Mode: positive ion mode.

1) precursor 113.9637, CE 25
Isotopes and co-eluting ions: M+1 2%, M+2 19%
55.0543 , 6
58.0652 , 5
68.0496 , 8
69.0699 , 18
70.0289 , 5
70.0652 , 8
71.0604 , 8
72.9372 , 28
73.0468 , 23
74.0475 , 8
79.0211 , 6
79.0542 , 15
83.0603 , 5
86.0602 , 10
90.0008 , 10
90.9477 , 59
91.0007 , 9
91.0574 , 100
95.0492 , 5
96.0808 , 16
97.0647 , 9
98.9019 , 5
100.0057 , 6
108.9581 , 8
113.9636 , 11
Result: No formula scored well. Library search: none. Retention time: 9.8 min.

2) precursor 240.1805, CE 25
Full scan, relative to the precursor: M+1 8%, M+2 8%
55.0542 , 24 C4H7+
89.0597 , 73 C4H9O2+
101.0595 , 61 C5H9O2+
111.0440 , 31 C6H7O2+
123.0805 , 15 C8H11O+
129.0545 , 15 C6H9O3+
133.0858 , 31
165.9392 , 15
195.1228 , 100 C8H19O5+ loss of C2H7N
202.0777 , 53
Result: Tentative composition C10H26NO5+. The call may need more than this one scan. Estimated probability 0.82. Retention time: 9.5 min.
Ranked candidates for C10H22O5 [M+NH4]+: 3,6,9,12-Tetraoxatetradecan-1-ol, CCOCCOCCOCCOCCO (36%) | something else (64%)

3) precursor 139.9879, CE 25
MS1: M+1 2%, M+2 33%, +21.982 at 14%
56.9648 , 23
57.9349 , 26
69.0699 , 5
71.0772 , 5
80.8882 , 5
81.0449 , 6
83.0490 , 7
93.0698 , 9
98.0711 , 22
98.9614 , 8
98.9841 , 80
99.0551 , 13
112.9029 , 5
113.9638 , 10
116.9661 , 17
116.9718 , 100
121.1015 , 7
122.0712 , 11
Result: Likely inorganic or metal-containing ion. Estimated probability 0.80. Retention time: 9.6 min.

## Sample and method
Organism: Homo sapiens
Mass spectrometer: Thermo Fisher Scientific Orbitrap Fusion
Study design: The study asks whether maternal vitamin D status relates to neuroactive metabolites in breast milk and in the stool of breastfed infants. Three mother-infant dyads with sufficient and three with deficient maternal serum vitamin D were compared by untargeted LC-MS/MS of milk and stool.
Run details: material: breast milk; clinical group: maternal vitamin D deficient (25-D <20 ng/mL); extract: methanol; vitamin d status: Low; chromatography: Reversed phase; Phenomenex Luna C18 (100 mm x 1 mm, 3-micron, 100 angstrom Pore)
Study: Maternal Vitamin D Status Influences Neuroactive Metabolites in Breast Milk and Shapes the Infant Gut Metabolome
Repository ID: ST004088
